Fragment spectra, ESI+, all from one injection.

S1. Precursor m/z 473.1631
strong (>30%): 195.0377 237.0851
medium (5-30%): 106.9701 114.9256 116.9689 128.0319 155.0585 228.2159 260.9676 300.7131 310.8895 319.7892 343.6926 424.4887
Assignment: Tentative composition C23H26ClN4O5+. This scan alone may not settle the call. Much of the strong signal is not assigned to this ion. Retention 85.0 min.

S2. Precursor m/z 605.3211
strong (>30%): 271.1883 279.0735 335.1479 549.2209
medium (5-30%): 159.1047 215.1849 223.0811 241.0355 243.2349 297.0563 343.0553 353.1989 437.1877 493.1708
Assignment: The ion is C33H51O6P2+. This scan alone may not settle the call. Retention 85.1 min.

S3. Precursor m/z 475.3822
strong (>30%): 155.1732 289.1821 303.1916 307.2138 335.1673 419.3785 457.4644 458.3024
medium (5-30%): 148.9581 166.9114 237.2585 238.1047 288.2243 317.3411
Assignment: Tentative composition C30H51O4+. Much of the strong signal is not assigned to this ion. Retention 85.2 min.

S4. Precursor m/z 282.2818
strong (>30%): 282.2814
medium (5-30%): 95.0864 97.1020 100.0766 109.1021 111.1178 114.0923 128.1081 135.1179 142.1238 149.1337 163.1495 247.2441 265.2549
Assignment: Tentatively the lipid FA 18:1 amide (C18H35NO, [M+H]+). Confidence 0.53. Retention 85.5 min.
Peak assignments: m/z 282.2814 precursor | m/z 265.2549 C18H33O+ loss of NH3 | m/z 247.2441 C18H31+ loss of H2O + NH3 | m/z 149.1337 C11H17+ | m/z 142.1238 C8H16NO+ | m/z 135.1179 C10H15+ | m/z 128.1081 C7H14NO+ | m/z 114.0923 C6H12NO+ | m/z 111.1178 C8H15+ | m/z 109.1021 C8H13+ | m/z 100.0766 C5H10NO+ | m/z 97.1020 C7H13+ | m/z 95.0864 C7H11+

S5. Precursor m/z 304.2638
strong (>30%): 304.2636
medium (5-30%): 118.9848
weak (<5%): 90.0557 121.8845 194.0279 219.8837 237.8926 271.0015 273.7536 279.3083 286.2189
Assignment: The ion is C18H35NNaO+. This ion alone may not settle the call. Retention 85.6 min.

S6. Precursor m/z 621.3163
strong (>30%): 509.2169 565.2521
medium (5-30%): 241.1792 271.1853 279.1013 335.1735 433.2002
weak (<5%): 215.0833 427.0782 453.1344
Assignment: C33H51O7P2+; most likely C33H50O7P2 as [M+H]+. No structure assigned. This scan alone may not settle the call. Confidence 0.89. Retention 85.8 min.
Peak assignments: m/z 565.2521 C29H43O7P2+ loss of C4H8
Chance of each structure for C33H50O7P2 [M+H]+: CC(C)(C)c1ccc(OP2OCC3(CO2)COP(=O)(Oc2ccc(C(C)(C)C)cc2C(C)(C)C)OC3)c(C(C)(C)C)c1: 0.29 | CC(C)(C)c1ccc(OP2(=O)OCC3(CO2)COP(=O)(c2ccc(C(C)(C)C)cc2C(C)(C)C)OC3)c(C(C)(C)C)c1 (in silico): 0.03 | something else: 0.68

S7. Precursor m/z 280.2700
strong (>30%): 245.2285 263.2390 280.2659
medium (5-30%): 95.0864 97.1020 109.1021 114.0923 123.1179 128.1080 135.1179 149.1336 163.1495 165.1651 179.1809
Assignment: Unassigned. Retention 85.9 min.

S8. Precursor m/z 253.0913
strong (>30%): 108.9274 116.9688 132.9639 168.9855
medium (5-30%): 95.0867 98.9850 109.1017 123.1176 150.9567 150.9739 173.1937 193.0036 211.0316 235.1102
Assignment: Small ions: 123.1176 C9H15+, 109.1017 C8H13+, 95.0867 C7H11+. Retention 86.0 min.

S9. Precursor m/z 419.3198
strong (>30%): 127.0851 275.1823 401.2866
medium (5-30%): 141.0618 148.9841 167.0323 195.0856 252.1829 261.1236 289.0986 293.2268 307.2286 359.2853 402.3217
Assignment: Tentative composition C26H43O4+. This scan alone may not settle the call. Much of the strong signal is not assigned to this ion. Retention 86.0 min.

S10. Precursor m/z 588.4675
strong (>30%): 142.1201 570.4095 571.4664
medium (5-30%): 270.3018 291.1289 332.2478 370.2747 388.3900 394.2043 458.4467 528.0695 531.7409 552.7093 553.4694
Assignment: Tentative composition C36H62NO5+. Retention 86.2 min.

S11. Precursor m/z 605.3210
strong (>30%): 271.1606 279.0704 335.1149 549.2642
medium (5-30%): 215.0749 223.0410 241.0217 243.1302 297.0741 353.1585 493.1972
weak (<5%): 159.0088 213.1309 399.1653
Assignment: The ion is C33H51O6P2+. This scan alone may not settle the call. Retention 86.3 min.

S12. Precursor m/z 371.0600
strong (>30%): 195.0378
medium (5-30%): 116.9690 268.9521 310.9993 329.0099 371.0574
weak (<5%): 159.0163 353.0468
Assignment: Likely metal adduct ion. Confidence 0.78. Retention 86.4 min.

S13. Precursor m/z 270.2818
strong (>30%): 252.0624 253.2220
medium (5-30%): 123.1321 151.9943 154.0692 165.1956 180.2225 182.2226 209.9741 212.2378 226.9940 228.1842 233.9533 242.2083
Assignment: Tentative composition C17H36NO+. This scan alone may not settle the call. Much of the strong signal is not assigned to this ion. Retention 86.5 min.

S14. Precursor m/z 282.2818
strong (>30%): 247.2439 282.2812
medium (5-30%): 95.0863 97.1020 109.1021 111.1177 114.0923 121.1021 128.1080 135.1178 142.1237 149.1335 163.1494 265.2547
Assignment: Tentatively the lipid FA 18:1 amide (C18H35NO, [M+H]+). Confidence 0.50. Retention 86.7 min.
Peak assignments: m/z 282.2812 precursor | m/z 265.2547 C18H33O+ loss of NH3 | m/z 247.2439 C18H31+ loss of H2O + NH3 | m/z 149.1335 C11H17+ | m/z 142.1237 C8H16NO+ | m/z 135.1178 C10H15+ | m/z 128.1080 C7H14NO+ | m/z 121.1021 C9H13+ | m/z 114.0923 C6H12NO+ | m/z 111.1177 C8H15+ | m/z 109.1021 C8H13+ | m/z 97.1020 C7H13+ | m/z 95.0863 C7H11+

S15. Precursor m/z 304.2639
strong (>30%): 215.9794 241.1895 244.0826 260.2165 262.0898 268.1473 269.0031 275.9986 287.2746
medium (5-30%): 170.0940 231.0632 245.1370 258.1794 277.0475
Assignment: The ion is C18H35NNaO+. This ion alone may not settle the call. Much of the strong signal is not assigned to this ion. Retention 86.8 min.

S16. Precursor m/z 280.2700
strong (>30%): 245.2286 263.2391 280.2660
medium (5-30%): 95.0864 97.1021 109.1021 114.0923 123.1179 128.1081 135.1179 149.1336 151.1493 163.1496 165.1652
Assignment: Not annotated. Retention 87.0 min.

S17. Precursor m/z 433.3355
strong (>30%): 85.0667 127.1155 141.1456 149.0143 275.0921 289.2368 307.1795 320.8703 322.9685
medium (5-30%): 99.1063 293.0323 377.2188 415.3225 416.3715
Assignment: Tentative composition C27H45O4+. Much of the strong signal is not assigned to this ion. Retention 87.1 min.

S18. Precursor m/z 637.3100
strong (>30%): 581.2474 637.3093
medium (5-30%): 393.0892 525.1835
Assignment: Tentative formulas, best first: C29H49O15+ (94% of fragment height). Neutral losses: C4H8 to 581.2474. Retention 87.1 min.

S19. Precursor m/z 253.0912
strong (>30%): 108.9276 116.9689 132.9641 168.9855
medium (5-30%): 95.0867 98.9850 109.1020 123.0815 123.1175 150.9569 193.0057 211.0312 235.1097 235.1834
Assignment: Small ions: 123.1175 C9H15+, 123.0815 C8H11O+, 109.1020 C8H13+, 95.0867 C7H11+. Retention 87.2 min.

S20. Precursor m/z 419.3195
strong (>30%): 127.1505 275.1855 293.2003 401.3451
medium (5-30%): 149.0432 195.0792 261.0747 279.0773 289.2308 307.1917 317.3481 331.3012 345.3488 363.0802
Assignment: Tentative composition C26H43O4+. Much of the strong signal is not assigned to this ion. Retention 87.2 min.

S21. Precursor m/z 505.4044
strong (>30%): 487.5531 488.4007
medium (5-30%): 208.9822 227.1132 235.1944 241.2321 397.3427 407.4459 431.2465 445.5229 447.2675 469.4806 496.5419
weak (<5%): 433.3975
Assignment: Tentative composition C30H53N2O4+. Confidence 0.83. Retention 87.4 min.
Peak assignments: m/z 488.4007 C30H52N2O3+• | m/z 235.1944 C15H25NO+•

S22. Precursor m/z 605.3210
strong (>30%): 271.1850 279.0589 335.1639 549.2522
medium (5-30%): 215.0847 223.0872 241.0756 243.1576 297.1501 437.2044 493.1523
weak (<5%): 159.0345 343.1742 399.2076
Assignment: The ion is C33H51O6P2+. This scan alone may not settle the call. Retention 87.4 min.

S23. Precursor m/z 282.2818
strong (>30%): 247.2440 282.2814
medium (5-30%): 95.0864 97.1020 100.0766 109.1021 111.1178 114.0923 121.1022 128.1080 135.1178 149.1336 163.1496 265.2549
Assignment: Tentatively the lipid FA 18:1 amide (C18H35NO, [M+H]+). Confidence 0.50. Retention 87.8 min.
Peak assignments: m/z 282.2814 precursor | m/z 265.2549 C18H33O+ loss of NH3 | m/z 247.2440 C18H31+ loss of H2O + NH3 | m/z 149.1336 C11H17+ | m/z 135.1178 C10H15+ | m/z 128.1080 C7H14NO+ | m/z 121.1022 C9H13+ | m/z 114.0923 C6H12NO+ | m/z 111.1178 C8H15+ | m/z 109.1021 C8H13+ | m/z 100.0766 C5H10NO+ | m/z 97.1020 C7H13+ | m/z 95.0864 C7H11+

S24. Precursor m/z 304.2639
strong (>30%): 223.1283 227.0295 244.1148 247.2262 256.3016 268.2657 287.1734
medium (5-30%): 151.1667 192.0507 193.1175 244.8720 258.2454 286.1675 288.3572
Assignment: The ion is C18H35NNaO+. This ion alone may not settle the call. Retention 87.9 min.

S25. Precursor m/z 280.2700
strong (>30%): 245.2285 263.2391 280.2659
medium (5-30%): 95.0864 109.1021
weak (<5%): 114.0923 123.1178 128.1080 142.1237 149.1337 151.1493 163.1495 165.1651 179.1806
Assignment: No annotation. Retention 88.2 min.

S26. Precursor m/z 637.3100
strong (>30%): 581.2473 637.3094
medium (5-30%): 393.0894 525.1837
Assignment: Tentative formulas, best first: C27H50NaO15+ (100% of fragment height); C33H49O10S+ (100% of fragment height); C29H49O15+ (94% of fragment height). Top candidate: [M+Na]+ of C27H50O15. If C27H50NaO15+: fragments: 581.2473 C23H42NaO15+, 525.1837 C19H34NaO15+, 393.0894 C11H21O15+. Neutral losses: C4H8 to 581.2473. Retention 88.2 min.

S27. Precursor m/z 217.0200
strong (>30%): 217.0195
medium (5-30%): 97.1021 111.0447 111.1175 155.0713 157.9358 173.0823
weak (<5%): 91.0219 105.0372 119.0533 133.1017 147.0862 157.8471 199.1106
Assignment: No annotation. Retention 88.3 min.

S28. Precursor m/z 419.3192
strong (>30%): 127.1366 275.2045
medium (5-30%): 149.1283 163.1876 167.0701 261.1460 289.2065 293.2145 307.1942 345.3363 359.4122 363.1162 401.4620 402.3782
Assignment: Tentative composition C26H43O4+. Much of the strong signal is not assigned to this ion. Retention 88.4 min.

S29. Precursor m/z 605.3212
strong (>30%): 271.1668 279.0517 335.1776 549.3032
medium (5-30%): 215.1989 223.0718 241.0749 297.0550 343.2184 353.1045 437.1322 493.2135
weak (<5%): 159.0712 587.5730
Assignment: The ion is C33H51O6P2+. This scan alone may not settle the call. Retention 88.6 min.

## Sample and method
Sample origin: Mus musculus
Acquired on: LTQ Orbitrap Velos
Preparation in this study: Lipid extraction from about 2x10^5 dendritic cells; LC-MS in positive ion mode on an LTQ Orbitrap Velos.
Sample: time: 24 h; material: dendritic cells; method: lipidomics, positive mode, LTQ Orbitrap Velos; treatment: West Nile virus wild type (WNV-NY)
Project: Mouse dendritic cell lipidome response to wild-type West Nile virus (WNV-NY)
